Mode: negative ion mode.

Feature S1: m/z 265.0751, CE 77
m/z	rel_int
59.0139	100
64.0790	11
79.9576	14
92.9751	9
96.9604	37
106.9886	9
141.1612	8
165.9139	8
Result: Ion formula probably C10H17O6S-. This scan alone may not settle the call. RT 135 s.
Assigned peaks: m/z 59.0139 C2H3O2-; m/z 96.9604 HO4S-

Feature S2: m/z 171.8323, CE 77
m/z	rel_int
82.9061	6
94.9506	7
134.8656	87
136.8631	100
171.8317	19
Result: Reads as inorganic or metal-containing ion. RT 124 s.

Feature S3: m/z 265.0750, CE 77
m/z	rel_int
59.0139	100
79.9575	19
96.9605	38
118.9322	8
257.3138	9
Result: Likely formula C10H18O6S ([M-H]-, ion C10H17O6S-). This scan alone may not settle the call. RT 125 s.
Assigned peaks: m/z 59.0139 C2H3O2-; m/z 96.9605 HO4S-

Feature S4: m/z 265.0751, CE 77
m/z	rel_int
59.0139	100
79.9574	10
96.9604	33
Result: Ion formula probably C10H17O6S-. This scan alone may not settle the call. RT 138 s.
Assigned peaks: m/z 59.0139 C2H3O2-; m/z 96.9604 HO4S-

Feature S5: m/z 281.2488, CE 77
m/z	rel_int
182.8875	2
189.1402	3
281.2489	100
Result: Ion formula probably C18H33O2-. This scan alone may not settle the call. RT 136 s.

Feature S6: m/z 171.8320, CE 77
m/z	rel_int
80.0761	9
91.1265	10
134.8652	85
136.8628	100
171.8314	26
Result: Reads as inorganic or metal-containing ion. This scan alone may not settle the call. RT 136 s.

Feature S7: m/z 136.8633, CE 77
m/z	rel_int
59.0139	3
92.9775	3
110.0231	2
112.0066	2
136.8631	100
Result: Reads as inorganic or metal-containing ion. This scan alone may not settle the call. RT 123 s.

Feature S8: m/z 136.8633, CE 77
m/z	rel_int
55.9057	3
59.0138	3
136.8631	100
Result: Reads as inorganic or metal-containing ion. This scan alone may not settle the call. RT 127 s.

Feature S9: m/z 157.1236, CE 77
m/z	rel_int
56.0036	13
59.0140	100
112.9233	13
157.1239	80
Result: Likely formula C9H18O2 ([M-H]-, ion C9H17O2-). The spectrum may be mixed. RT 131 s.
Candidates for C9H18O2 [M-H]-, with the chance of each: Heptyl acetate, CCCCCCCOC(C)=O: 28%; none of these: 72%
Assigned peaks: m/z 59.0140 C2H3O2- loss of C7H14; m/z 157.1239 C9H17O2- (precursor)

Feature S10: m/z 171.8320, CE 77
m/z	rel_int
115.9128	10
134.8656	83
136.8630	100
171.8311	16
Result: Reads as inorganic or metal-containing ion. This scan alone may not settle the call. RT 132 s.

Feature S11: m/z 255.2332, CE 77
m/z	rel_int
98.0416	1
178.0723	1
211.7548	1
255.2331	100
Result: Composition C16H31O2-; not identified further. May be an in-source fragment. RT 131 s.

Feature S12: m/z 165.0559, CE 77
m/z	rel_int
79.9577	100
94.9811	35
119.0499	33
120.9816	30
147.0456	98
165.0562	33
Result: Composition C9H9O3-; not identified further. RT 129 s.

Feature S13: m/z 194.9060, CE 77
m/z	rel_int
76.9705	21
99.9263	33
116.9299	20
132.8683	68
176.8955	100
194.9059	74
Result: Reads as inorganic or metal-containing ion. RT 128 s.

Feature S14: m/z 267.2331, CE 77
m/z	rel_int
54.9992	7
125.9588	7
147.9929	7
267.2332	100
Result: Ion formula probably C17H31O2-. RT 123 s.

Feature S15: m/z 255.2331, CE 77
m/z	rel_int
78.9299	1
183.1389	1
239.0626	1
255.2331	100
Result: Composition C16H31O2-; not identified further. May be an in-source fragment. RT 128 s.

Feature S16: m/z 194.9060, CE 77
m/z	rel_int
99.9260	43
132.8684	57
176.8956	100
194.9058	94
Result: Reads as inorganic or metal-containing ion. This scan alone may not settle the call. RT 124 s.

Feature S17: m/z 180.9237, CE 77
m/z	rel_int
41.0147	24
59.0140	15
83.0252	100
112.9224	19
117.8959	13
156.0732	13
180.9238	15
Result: Unassigned. RT 134 s.

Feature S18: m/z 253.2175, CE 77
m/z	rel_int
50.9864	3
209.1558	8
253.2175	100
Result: Likely formula C16H30O2 ([M-H]-, ion C16H29O2-). This scan alone may not settle the call. RT 138 s.
Assigned peaks: m/z 209.1558 C13H21O2- loss of C3H8; m/z 253.2175 C16H29O2- (precursor)

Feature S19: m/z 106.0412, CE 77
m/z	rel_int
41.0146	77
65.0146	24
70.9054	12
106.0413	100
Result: Likely formula C5H5N3 ([M-H]-, ion C5H4N3-). RT 123 s.
Assigned peaks: m/z 65.0146 C3HN2- loss of C2H3N; m/z 106.0413 C5H4N3- (precursor)

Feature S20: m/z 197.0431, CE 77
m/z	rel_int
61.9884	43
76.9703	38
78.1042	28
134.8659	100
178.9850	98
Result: Reads as inorganic or metal-containing ion. RT 138 s.

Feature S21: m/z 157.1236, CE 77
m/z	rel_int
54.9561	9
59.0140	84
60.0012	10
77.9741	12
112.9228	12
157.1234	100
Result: Likely formula C9H18O2 ([M-H]-, ion C9H17O2-). The spectrum may be mixed. RT 127 s.
Candidates for C9H18O2 [M-H]-, with the chance of each: Heptyl acetate, CCCCCCCOC(C)=O: 34%; none of these: 66%
Assigned peaks: m/z 59.0140 C2H3O2- loss of C7H14; m/z 157.1234 C9H17O2- (precursor)

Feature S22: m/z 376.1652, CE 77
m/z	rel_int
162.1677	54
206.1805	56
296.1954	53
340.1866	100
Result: Composition C16H27ClN3O5-; not identified further. Another ion of the same compound would help confirm this. RT 126 s.

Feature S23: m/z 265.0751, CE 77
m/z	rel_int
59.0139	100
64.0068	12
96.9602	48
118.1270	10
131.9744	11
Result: Ion formula probably C10H17O6S-. RT 132 s.
Assigned peaks: m/z 59.0139 C2H3O2-; m/z 96.9602 HO4S-

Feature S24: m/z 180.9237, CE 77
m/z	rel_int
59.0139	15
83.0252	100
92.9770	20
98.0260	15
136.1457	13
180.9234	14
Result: No confident match or formula. RT 129 s.

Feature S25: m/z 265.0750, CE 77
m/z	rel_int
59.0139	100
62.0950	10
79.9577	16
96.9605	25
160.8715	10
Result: Likely formula C10H18O6S ([M-H]-, ion C10H17O6S-). This scan alone may not settle the call. RT 128 s.
Assigned peaks: m/z 59.0139 C2H3O2-; m/z 96.9605 HO4S-

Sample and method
Source: Escherichia coli
Mass spectrometer: Thermo Orbitrap Exploris 240
Preparation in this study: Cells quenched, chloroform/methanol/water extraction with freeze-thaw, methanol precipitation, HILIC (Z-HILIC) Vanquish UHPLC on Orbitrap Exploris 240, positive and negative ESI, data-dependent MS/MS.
This injection: material: bacterial cell pellet; time: 2 h; dose: 4x MIC; strain: clinical isolate
Study: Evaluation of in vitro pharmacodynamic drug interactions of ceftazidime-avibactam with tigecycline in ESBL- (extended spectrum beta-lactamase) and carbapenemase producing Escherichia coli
